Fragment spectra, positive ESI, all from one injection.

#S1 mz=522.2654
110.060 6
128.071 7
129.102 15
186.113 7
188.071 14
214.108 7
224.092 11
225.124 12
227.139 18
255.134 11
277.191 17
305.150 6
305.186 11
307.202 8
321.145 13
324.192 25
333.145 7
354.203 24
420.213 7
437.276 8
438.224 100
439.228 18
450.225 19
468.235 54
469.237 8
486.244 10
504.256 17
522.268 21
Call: Precursor loses H2O to 504.256, 2 H2O to 486.244, 3 H2O to 468.235. By mass alone: 128.071 C6H10NO2+, 110.060 C6H8NO+. Observed at 1.0 min.

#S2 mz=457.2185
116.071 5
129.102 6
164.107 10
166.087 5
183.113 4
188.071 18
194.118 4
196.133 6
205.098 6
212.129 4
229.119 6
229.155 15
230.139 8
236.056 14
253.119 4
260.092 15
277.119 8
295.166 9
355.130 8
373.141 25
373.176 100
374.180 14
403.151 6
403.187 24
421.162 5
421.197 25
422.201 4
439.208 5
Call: Ion formula probably C21H33N2O9+. A better scan would help confirm this. Observed at 1.0 min.
Fragment ions: m/z 439.208 C21H31N2O8+ (H2O lost); m/z 421.197 C21H29N2O7+ (2 H2O lost); m/z 403.187 C21H27N2O6+ (3 H2O lost); m/z 373.176 C20H25N2O5+ (CH8O4 lost); m/z 373.141 C19H21N2O6+ (C2H12O3 lost); m/z 355.130 C19H19N2O5+; m/z 295.166 C15H23N2O4+; m/z 277.119 C14H17N2O4+; m/z 236.056 C11H10NO5+; m/z 230.139 C11H20NO4+; m/z 229.155 C11H21N2O3+; m/z 229.119 C10H17N2O4+; m/z 205.098 C11H13N2O2+; m/z 196.133 C11H18NO2+; m/z 188.071 C11H10NO2+; m/z 166.087 C9H12NO2+; m/z 164.107 C10H14NO+; m/z 116.071 C5H10NO2+

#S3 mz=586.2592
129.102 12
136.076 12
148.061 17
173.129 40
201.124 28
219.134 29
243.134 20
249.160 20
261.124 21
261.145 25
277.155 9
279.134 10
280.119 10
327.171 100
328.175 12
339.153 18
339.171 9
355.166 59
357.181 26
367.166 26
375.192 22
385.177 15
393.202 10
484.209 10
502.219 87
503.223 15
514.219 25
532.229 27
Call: Precursor loses 3 H2O to 532.229. By mass alone: 173.129 C8H17N2O2+, 148.061 C5H10NO4+, 136.076 C8H10NO+. Observed at 1.0 min.

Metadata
Mass spectrometer: Q Exactive
Run details: extract: methanol-water (1:1); run type: medium control; method: C18 reverse phase, positive mode, Q Exactive
Dataset: Populus trees 153 microbial isolates
